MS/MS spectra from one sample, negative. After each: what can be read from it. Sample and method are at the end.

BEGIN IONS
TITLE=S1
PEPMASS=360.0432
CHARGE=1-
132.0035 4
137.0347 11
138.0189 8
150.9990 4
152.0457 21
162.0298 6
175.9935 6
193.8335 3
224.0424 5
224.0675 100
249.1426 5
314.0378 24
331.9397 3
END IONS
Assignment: Precursor loses CH2O2 to 314.0378. Retention 328 s.

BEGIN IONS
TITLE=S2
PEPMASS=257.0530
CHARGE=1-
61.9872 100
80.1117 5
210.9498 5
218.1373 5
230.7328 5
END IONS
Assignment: Likely inorganic or metal-containing ion. Retention 345 s.

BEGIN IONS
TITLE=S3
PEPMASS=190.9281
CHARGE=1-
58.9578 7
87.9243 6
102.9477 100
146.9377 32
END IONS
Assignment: Likely inorganic or metal-containing ion. Retention 367 s.

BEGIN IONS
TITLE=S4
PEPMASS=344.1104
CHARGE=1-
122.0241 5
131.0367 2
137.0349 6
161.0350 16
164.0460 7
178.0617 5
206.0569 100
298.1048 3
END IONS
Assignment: Ranked ion formulas (unconfirmed): C14H22N3O3S2-, score 0.72. If C14H22N3O3S2-: fragment formulas: 206.0569 C9H8N3O3-, 178.0617 C8H8N3O2-, 164.0460 C7H6N3O2-, 161.0350 C8H5N2O2-, 137.0349 C6H5N2O2-, 122.0241 C6H4NO2-. Retention 369 s.

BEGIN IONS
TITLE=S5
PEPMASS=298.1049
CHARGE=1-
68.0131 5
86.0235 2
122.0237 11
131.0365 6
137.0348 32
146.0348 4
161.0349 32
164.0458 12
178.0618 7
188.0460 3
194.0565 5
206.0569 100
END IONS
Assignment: Ranked ion formulas (unconfirmed): C12H16N3O6-, score 0.09. Retention 370 s.

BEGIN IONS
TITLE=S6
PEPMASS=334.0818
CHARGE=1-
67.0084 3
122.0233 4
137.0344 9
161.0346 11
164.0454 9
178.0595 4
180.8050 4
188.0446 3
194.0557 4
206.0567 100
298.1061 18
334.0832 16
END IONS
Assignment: Unknown. Retention 371 s.

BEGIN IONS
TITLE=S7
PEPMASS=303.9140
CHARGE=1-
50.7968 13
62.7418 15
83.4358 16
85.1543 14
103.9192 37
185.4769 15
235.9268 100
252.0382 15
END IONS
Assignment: Likely inorganic or metal-containing ion. This scan alone may not settle the call. Retention 380 s.

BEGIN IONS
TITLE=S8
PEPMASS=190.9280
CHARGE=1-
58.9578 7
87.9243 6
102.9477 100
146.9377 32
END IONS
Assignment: Likely inorganic or metal-containing ion. Retention 503 s.

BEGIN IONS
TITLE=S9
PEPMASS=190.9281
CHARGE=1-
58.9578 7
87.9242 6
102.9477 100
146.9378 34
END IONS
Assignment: Likely inorganic or metal-containing ion. Retention 544 s.

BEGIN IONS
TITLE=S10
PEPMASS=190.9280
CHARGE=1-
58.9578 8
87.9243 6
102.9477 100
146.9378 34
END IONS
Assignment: Likely inorganic or metal-containing ion. Retention 607 s.

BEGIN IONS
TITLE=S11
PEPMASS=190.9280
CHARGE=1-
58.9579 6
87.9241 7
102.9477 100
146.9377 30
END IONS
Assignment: Likely inorganic or metal-containing ion. Retention 639 s.

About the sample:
Sample origin: Homo sapiens
MS platform: Thermo Q Exactive HF hybrid Orbitrap
Study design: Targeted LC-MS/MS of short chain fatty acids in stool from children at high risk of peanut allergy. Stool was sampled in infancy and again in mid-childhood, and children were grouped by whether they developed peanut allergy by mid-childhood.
Time: infancy
Clinical group: no peanut allergy
Material: stool
Method: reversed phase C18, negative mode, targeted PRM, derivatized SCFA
Sample: chromatography: Reversed phase; Acquity BEH C18 (150 x 2mm, 1.7um)
Dataset: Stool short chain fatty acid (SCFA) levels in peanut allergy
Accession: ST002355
